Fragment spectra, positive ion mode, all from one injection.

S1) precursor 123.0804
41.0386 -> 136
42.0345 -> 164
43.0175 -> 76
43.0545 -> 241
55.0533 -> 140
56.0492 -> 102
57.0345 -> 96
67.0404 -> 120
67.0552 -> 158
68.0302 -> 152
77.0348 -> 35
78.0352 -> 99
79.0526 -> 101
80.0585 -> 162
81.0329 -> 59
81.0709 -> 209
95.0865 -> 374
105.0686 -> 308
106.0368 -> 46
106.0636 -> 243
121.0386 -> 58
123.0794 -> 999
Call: Best ion formula, uncertain: C8H11O+. Elutes at 135.7 min.

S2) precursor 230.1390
42.0350 -> 65
43.0539 -> 43 <C3H7+ (loss of C9H9N5)>
57.0718 -> 50
58.0650 -> 36 <C3H8N+ (loss of C9H8N4)>
59.0543 -> 15
62.0592 -> 24
66.0341 -> 17 <C4H4N+ (loss of C8H12N4)>
82.0642 -> 25 <C5H8N+ (loss of C7H8N4)>
107.0597 -> 101 <C6H7N2+ (loss of C6H9N3)>
123.0937 -> 7
124.0874 -> 196 <C6H10N3+ (loss of C6H6N2)>
125.0910 -> 5
148.0830 -> 12
149.0807 -> 26
172.0815 -> 34
186.0372 -> 37
188.0946 -> 22
189.1074 -> 10
197.1253 -> 6
230.1388 -> 999 <C12H16N5+ (precursor)>
Call: Best ion formula, uncertain: C12H16N5+. This spectrum alone may not be enough to confirm it. Estimated probability 0.78. Elutes at 135.8 min.

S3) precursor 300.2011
45.0345 -> 804
89.0595 -> 999 <C4H9O2+ (piece *CCOCCO)>
89.1019 -> 12
107.0598 -> 51
133.0847 -> 161 <C6H13O3+ (piece *CCOCCOCCO)>
134.0039 -> 29
149.0821 -> 61
175.1117 -> 75
210.1829 -> 98
211.0554 -> 19
238.1827 -> 112
254.2462 -> 33
265.1198 -> 52
272.2395 -> 19
282.0667 -> 33
284.0545 -> 22
Call: Likely Hexaethylene glycol, OCCOCCOCCOCCOCCOCCO (C12H26O7, [M+NH4]+). Estimated probability 0.89. Elutes at 136.1 min.
Candidates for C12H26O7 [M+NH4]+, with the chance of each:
  Hexaethylene glycol, OCCOCCOCCOCCOCCOCCO: 0.89
  other: 0.11

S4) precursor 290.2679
42.0331 -> 33 <C2H4N+>
45.0346 -> 129
56.0486 -> 92 <C3H6N+>
57.0701 -> 270 <C4H9+>
58.0638 -> 67
74.0608 -> 220 <C3H8NO+>
74.8915 -> 17
86.0594 -> 50 <C4H8NO+>
88.0749 -> 119 <C4H10NO+>
107.0604 -> 77
118.0866 -> 65 <C5H12NO2+ (loss of C11H24O)>
119.0860 -> 120 <C9H11+ (loss of C7H25NO3)>
121.1018 -> 148 <C9H13+ (loss of C7H23NO3)>
122.0812 -> 212 <C4H12NO3+ (loss of C12H24)>
123.0756 -> 50
165.1164 -> 75
189.1101 -> 29
202.1233 -> 52
216.9766 -> 53
242.2475 -> 460 <C15H32NO+ (loss of CH4O2)>
243.2484 -> 49
290.2695 -> 999 <C16H36NO3+ (precursor)>
Call: Ion C16H36NO3+, likely [M+H]+ of C16H35NO3; structure open. Class: Organonitrogen compounds. Estimated probability 0.84. Elutes at 136.2 min.
Candidates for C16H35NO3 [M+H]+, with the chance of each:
  N,N-bis(2-hydroxyethyl)dodecan-1-amine oxide, CCCCCCCCCCCC[N+]([O-])(CCO)CCO: 0.49
  other: 0.51

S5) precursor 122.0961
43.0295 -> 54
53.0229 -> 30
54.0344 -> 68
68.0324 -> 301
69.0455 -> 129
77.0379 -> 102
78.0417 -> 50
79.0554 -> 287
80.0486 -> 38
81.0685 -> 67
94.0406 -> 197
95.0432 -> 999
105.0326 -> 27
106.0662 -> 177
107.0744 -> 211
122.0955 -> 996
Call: Best ion formula, uncertain: C8H12N+. This spectrum alone may not be enough to confirm it. Elutes at 136.3 min.

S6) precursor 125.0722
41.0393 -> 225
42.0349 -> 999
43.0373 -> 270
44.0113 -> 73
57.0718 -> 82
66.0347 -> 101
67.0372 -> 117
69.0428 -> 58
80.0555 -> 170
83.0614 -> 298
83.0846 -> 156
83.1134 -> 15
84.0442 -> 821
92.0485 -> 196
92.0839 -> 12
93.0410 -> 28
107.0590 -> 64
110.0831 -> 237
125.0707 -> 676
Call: Mass differences fit C2H2O to 83.0614. Small ions: 84.0442 C4H6NO+, 66.0347 C4H4N+, 41.0393 C3H5+. Formula: undetermined. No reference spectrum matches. Elutes at 136.4 min.

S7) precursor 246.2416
43.0550 -> 67 <C3H7+>
55.0542 -> 149 <C4H7+ (loss of C10H25NO2)>
57.0691 -> 164 <C4H9+ (loss of C10H23NO2)>
70.0325 -> 44
71.0857 -> 118 <C5H11+ (loss of C9H21NO2)>
88.0708 -> 18
102.0903 -> 63
106.0857 -> 138
111.0784 -> 181
124.0871 -> 148
124.1101 -> 14
160.0730 -> 51
176.1030 -> 65
201.1339 -> 80
246.2414 -> 999 <C14H32NO2+ (precursor)>
Call: Best ion formula, uncertain: C14H32NO2+. Estimated probability 0.61. Elutes at 136.5 min.

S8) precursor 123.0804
41.0398 -> 413
41.0629 -> 33
43.0181 -> 408 <C2H3O+ (loss of C6H8)>
43.0436 -> 22
55.0541 -> 291 <C4H7+ (loss of C4H4O)>
67.0555 -> 672
67.0845 -> 30
69.0357 -> 100
77.0461 -> 63
79.0539 -> 596 <C6H7+ (loss of C2H4O)>
79.0801 -> 28
81.0438 -> 180
81.0700 -> 606 <C6H9+ (loss of C2H2O)>
81.1124 -> 9
94.0600 -> 106
95.0589 -> 224
95.0853 -> 478 <C7H11+ (loss of CO)>
95.1220 -> 8
103.0511 -> 69
107.0699 -> 289
121.0639 -> 189
123.0806 -> 999 <C8H11O+ (precursor)>
Call: Best ion formula, uncertain: C8H11O+. Estimated probability 0.84. Elutes at 136.5 min.
Candidates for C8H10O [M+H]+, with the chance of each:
  spiro[bicyclo[2.2.1]hept-2-ene-7,2'-oxirane], C1=CC2CCC1C21CO1: 0.13
  1,2,3,5-tetrahydropentalen-2-ol, OC1CC2=CCC=C2C1: 0.08
  3-[(1R,2R)-2-ethenylcyclopropyl]prop-2-enal, C=CC1CC1C=CC=O: 0.07
  other: 0.72

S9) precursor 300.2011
43.0369 -> 45
45.0343 -> 999 <C2H5O+>
71.0475 -> 16
83.0817 -> 28
89.0598 -> 946 <C4H9O2+ (piece *CCOCCO)>
89.0949 -> 25
97.1001 -> 41 <C7H13+>
100.1113 -> 51
101.0615 -> 53
124.0862 -> 46
133.0853 -> 263 <C6H13O3+ (piece *CCOCCOCCO)>
153.0921 -> 56
176.1121 -> 44
177.1101 -> 41
191.0657 -> 19
195.1207 -> 52
210.1846 -> 37
220.1742 -> 16
239.1488 -> 35
254.1112 -> 83
255.2115 -> 62
282.1799 -> 26
Call: Likely Hexaethylene glycol, OCCOCCOCCOCCOCCOCCO (C12H26O7, [M+NH4]+). Estimated probability 0.89. Elutes at 136.7 min.
Candidates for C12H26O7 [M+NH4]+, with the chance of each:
  Hexaethylene glycol, OCCOCCOCCOCCOCCOCCO: 0.89
  other: 0.11

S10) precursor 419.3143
40.9605 -> 118
43.0543 -> 261 <C3H7+>
45.0453 -> 513
46.0480 -> 101
57.0703 -> 370 <C4H9+>
59.0609 -> 243
71.0860 -> 999 <C5H11+>
83.0474 -> 67
85.1022 -> 158
121.0521 -> 107
147.1148 -> 25
149.0226 -> 834 <C8H5O3+>
150.0358 -> 16
167.0278 -> 93
210.1873 -> 42
227.1273 -> 41 <C12H19O4+ (loss of C14H24)>
239.1481 -> 25
267.1752 -> 62
322.2810 -> 88
335.1364 -> 76
345.1311 -> 89
378.1819 -> 64
Call: Tentatively Diisononyl phthalate, CC(C)CCCCCCOC(=O)c1ccccc1C(=O)OCCCCCCC(C)C or a related isomer (C26H42O4, [M+H]+). This scan alone may not settle the call. Estimated probability 0.54. Elutes at 136.8 min.
Candidates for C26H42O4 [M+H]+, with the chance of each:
  Diisononyl phthalate, CC(C)CCCCCCOC(=O)c1ccccc1C(=O)OCCCCCCC(C)C: 0.54
  Bis(3,5,5-trimethylhexyl) phthalate, CC(CCOC(=O)c1ccccc1C(=O)OCCC(C)CC(C)(C)C)CC(C)(C)C: 0.05
  bis(2,4-dimethylheptyl) benzene-1,2-dicarboxylate, CCCC(C)CC(C)COC(=O)c1ccccc1C(=O)OCC(C)CC(C)CCC: 0.03
  other: 0.38

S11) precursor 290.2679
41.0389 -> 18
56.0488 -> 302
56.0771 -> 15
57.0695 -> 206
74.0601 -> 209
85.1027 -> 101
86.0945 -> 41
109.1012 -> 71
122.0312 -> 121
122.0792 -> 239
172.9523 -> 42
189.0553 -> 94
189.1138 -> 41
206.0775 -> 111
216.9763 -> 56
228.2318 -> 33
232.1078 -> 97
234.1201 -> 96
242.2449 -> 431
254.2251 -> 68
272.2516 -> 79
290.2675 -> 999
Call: Best ion formula, uncertain: C16H36NO3+. Elutes at 136.8 min.

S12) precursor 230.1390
42.0339 -> 61 <C2H4N+ (loss of C10H12N4)>
43.0541 -> 25 <C3H7+ (loss of C9H9N5)>
55.0534 -> 37 <C4H7+ (loss of C8H9N5)>
58.0653 -> 102 <C3H8N+ (loss of C9H8N4)>
58.0870 -> 8
66.0345 -> 43 <C4H4N+ (loss of C8H12N4)>
82.0650 -> 60 <C5H8N+ (loss of C7H8N4)>
85.1026 -> 34
107.0545 -> 20
111.1139 -> 38
119.0820 -> 6
124.0863 -> 154 <C6H10N3+ (loss of C6H6N2)>
147.0903 -> 18
148.0872 -> 163 <C8H10N3+ (loss of C4H6N2)>
148.1119 -> 38 <C10H14N+ (loss of C2H2N4)>
149.0827 -> 93 <C7H9N4+ (loss of C5H7N)>
172.0808 -> 11
189.1134 -> 78 <C10H13N4+ (loss of C2H3N)>
230.1392 -> 999 <C12H16N5+ (precursor)>
Call: Best ion formula, uncertain: C12H16N5+. Estimated probability 0.87. Elutes at 136.9 min.

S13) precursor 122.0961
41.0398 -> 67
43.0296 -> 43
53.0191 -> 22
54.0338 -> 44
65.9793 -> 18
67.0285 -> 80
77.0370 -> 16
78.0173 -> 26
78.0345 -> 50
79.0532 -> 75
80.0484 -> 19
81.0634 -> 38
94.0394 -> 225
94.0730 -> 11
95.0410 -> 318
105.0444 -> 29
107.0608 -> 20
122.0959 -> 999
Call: The ion is C8H12N+. This scan alone may not settle the call. Elutes at 136.9 min.

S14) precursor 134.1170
45.0339 -> 32
53.0384 -> 55 <C4H5+ (loss of C2H11NO2)>
58.0665 -> 119
64.9267 -> 102
70.0639 -> 49
78.0438 -> 61
80.0490 -> 53
86.0966 -> 999 <C5H12N+ (loss of CH4O2)>
90.0893 -> 12
105.0512 -> 43
106.0676 -> 88
116.1063 -> 55 <C6H14NO+ (loss of H2O)>
134.1140 -> 58
Call: Ion C6H16NO2+, likely [M+H]+ of C6H15NO2; structure open. This scan alone may not settle the call. Estimated probability 0.88. Elutes at 137.0 min.

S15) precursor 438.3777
41.0381 -> 41 <C3H5+>
45.0336 -> 618 <C2H5O+>
45.0445 -> 271
57.0343 -> 253 <C3H5O+>
59.0614 -> 266
81.0662 -> 44
89.0596 -> 887
113.0595 -> 171 <C6H9O2+>
133.0858 -> 638
133.1312 -> 34
183.0975 -> 44
195.1252 -> 127
210.1565 -> 53
210.7821 -> 23
239.1460 -> 999
239.9552 -> 12
287.1979 -> 97
287.2325 -> 15
392.2630 -> 46
403.3393 -> 46 <C23H47O5+ (loss of H2O + NH3)>
404.3179 -> 50
Call: Best ion formula, uncertain: C23H52NO6+. Estimated probability 0.86. Elutes at 137.1 min.

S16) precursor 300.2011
45.0342 -> 999 <C2H5O+>
45.0659 -> 18
87.0423 -> 14
89.0598 -> 535 <C4H9O2+ (piece *CCOCCO)>
89.0965 -> 15
89.9457 -> 16
107.0658 -> 19
107.9596 -> 21
109.0643 -> 70 <C7H9O+ (loss of C5H21NO6)>
120.0907 -> 23
121.1022 -> 77
133.0857 -> 257 <C6H13O3+ (piece *CCOCCOCCO)>
151.0936 -> 80
163.1453 -> 69
177.1096 -> 58
210.1843 -> 55
232.0548 -> 41
238.1768 -> 44
283.1730 -> 50 <C12H27O7+ (loss of NH3)>
Call: Likely Hexaethylene glycol, OCCOCCOCCOCCOCCOCCO (C12H26O7, [M+NH4]+). Estimated probability 0.89. Elutes at 137.3 min.
Candidates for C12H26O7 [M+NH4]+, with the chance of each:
  Hexaethylene glycol, OCCOCCOCCOCCOCCOCCO: 0.89
  other: 0.11

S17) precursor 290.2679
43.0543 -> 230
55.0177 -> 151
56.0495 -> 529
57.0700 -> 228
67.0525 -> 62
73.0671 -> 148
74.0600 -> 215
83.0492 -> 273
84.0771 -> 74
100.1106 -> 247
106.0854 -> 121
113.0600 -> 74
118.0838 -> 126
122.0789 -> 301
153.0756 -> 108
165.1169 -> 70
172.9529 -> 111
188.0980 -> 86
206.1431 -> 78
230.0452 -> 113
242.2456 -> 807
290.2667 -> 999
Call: The ion is C16H36NO3+. This scan alone may not settle the call. Elutes at 137.4 min.

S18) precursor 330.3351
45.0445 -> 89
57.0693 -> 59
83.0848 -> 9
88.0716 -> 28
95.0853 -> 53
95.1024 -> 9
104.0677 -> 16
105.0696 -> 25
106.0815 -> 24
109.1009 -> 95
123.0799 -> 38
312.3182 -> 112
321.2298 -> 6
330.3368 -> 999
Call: Best ion formula, uncertain: C20H44NO2+. This spectrum alone may not be enough to confirm it. Elutes at 137.5 min.

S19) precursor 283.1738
43.0183 -> 160 <C2H3O+>
45.0343 -> 999 <C2H5O+>
67.0569 -> 59
73.0396 -> 131
87.0460 -> 60
89.0607 -> 497
91.0768 -> 43
95.0836 -> 33
98.0682 -> 11
113.0715 -> 23
133.0852 -> 146 <C6H13O3+ (loss of C6H14O4)>
137.0949 -> 39
153.0511 -> 18
169.0873 -> 26
177.0885 -> 71
177.1053 -> 92
196.1724 -> 41
205.1021 -> 65
238.1884 -> 17
253.1360 -> 25
Call: Best ion formula, uncertain: C12H27O7+. This spectrum alone may not be enough to confirm it. Estimated probability 0.63. Elutes at 137.6 min.
Candidates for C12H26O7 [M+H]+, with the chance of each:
  Hexaethylene glycol, OCCOCCOCCOCCOCCOCCO: 0.40
  COCCOCCOCCOCCOCCOCO: 0.06
  other: 0.54

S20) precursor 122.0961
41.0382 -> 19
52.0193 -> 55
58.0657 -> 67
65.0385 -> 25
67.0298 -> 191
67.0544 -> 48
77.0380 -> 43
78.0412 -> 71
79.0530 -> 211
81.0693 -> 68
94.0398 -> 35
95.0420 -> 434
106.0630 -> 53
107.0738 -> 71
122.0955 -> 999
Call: Ion C8H12N+, likely [M+H]+ of C8H11N; structure open. Elutes at 137.6 min.

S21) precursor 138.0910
41.0379 -> 6
42.0332 -> 29 <C2H4N+ (loss of C6H8O)>
43.0183 -> 35 <C2H3O+ (loss of C6H9N)>
56.0499 -> 59 <C3H6N+ (loss of C5H6O)>
67.0552 -> 34
69.0701 -> 7
77.0389 -> 30 <C6H5+ (loss of C2H7NO)>
79.0519 -> 12
91.0528 -> 26
93.0550 -> 24
93.0707 -> 108 <C7H9+ (loss of CH3NO)>
94.0654 -> 45 <C6H8N+ (loss of C2H4O)>
95.0729 -> 91
96.0444 -> 16 <C5H6NO+ (loss of C3H6)>
96.0789 -> 28
108.0458 -> 7
108.0783 -> 10
110.0975 -> 64
120.0748 -> 11
121.0884 -> 400 <C8H11N+•>
136.0345 -> 11
138.0910 -> 999 <C8H12NO+ (precursor)>
Call: Ion C8H12NO+, likely [M+H]+ of C8H11NO; structure open. Estimated probability 0.72. Elutes at 137.8 min.
Candidates, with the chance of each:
  2,4,6-Trimethylpyridine 1-oxide, Cc1cc(C)[n+]([O-])c(C)c1 as [M+H]+: 0.25
  1-hydroxy-2,4,5-trimethylpyridin-1-ium, Cc1cc(C)[n+](O)cc1C as [M]+: 0.13
  1-hydroxy-2,3,6-trimethylpyridin-1-ium, Cc1ccc(C)[n+](O)c1C as [M]+: 0.09
  1-hydroxy-2,3,4-trimethylpyridin-1-ium, Cc1cc[n+](O)c(C)c1C as [M]+: 0.07
  2,3,5-trimethyl-1-oxidopyridin-1-ium, Cc1cc(C)c(C)[n+]([O-])c1 as [M+H]+: 0.04
  other: 0.42

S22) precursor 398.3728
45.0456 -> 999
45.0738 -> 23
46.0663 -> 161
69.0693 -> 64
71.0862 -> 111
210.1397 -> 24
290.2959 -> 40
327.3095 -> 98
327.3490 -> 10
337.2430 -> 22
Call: Small ions: 71.0862 C5H11+, 69.0693 C5H9+. Ranked ion formulas (unconfirmed): C23H48N3O2+, score 0.25. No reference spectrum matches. Elutes at 137.8 min.

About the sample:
Sample origin: Homo sapiens
Acquired on: 6545 Q-TOF LC/MS
Study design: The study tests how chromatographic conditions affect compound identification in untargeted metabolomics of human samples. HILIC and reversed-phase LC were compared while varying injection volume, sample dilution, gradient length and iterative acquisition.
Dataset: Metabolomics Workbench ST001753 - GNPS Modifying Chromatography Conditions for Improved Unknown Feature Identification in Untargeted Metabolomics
